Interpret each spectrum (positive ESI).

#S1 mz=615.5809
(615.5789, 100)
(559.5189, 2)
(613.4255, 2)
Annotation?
Likely inorganic or metal-containing ion. A better scan would help confirm this. Retention time: 709 s.

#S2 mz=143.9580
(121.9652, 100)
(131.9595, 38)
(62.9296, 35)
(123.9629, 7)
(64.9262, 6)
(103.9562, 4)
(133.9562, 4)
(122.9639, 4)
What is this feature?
Likely inorganic or metal-containing ion. Retention time: 711 s.

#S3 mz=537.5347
(282.2782, 100) = C18H36NO+
(283.2810, 21)
(299.3043, 18) = C18H39N2O+
(281.2940, 12) = C18H37N2+
(300.3083, 4)
Which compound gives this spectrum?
[M+H]+ of C34H68N2O2; a weak lead is N-[2-(hexadecanoylamino)ethyl]hexadecanamide, CCCCCCCCCCCCCCCC(=O)NCCNC(=O)CCCCCCCCCCCCCCC or something close to it. Retention time: 718 s.
Possible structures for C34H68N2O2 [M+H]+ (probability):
  N-[2-(hexadecanoylamino)ethyl]hexadecanamide, CCCCCCCCCCCCCCCC(=O)NCCNC(=O)CCCCCCCCCCCCCCC: 68%
  none of these: 32%

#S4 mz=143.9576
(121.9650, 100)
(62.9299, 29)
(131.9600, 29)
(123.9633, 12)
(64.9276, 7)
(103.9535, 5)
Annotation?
Likely inorganic or metal-containing ion. Retention time: 747 s.

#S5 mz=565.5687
(282.2779, 100) = C18H36NO+
(310.3092, 94) = C20H40NO+
(327.3354, 22) = C20H43N2O+
(311.3125, 20)
(299.3047, 20) = C18H39N2O+
(281.2957, 16)
(283.2820, 14)
(309.3268, 14)
(565.5684, 7) = precursor
(300.3126, 5)
(328.3391, 5)
Best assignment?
[M+H]+ of C36H72N2O2; a weak lead is N-[2-(hexadecanoylamino)ethyl]octadecanamide, CCCCCCCCCCCCCCCCCC(=O)NCCNC(=O)CCCCCCCCCCCCCCC or something close to it. Class: Fatty Acyls. Retention time: 786 s.
Possible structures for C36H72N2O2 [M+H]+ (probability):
  N-[2-(hexadecanoylamino)ethyl]octadecanamide, CCCCCCCCCCCCCCCCCC(=O)NCCNC(=O)CCCCCCCCCCCCCCC: 56%
  none of these: 44%

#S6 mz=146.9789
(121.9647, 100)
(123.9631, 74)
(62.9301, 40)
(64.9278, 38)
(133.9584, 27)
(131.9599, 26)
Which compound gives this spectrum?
Likely inorganic or metal-containing ion. Retention time: 788 s.

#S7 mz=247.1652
(124.0860, 100) = C6H10N3+
(148.0869, 25) = C8H10N3+
(107.0595, 10) = C6H7N2+
(125.0894, 9)
(165.1136, 4)
(83.0595, 4) = C4H7N2+
(189.1153, 3)
(149.0904, 3)
Annotation?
Best ion formula, uncertain: C12H19N6+. Retention time: 791 s.

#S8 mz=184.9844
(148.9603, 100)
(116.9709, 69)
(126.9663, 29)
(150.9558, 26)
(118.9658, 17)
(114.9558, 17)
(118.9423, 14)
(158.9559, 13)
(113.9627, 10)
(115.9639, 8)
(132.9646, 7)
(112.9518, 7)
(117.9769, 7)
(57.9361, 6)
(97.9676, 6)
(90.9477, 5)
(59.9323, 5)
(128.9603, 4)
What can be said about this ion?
Likely inorganic or metal-containing ion. Retention time: 795 s.

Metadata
Source given for the study: food metagenome
Instrument: maXis
Run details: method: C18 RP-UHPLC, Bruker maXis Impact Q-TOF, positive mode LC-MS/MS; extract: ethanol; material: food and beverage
Study: Global Foodomics dataset 3500
Keywords: food
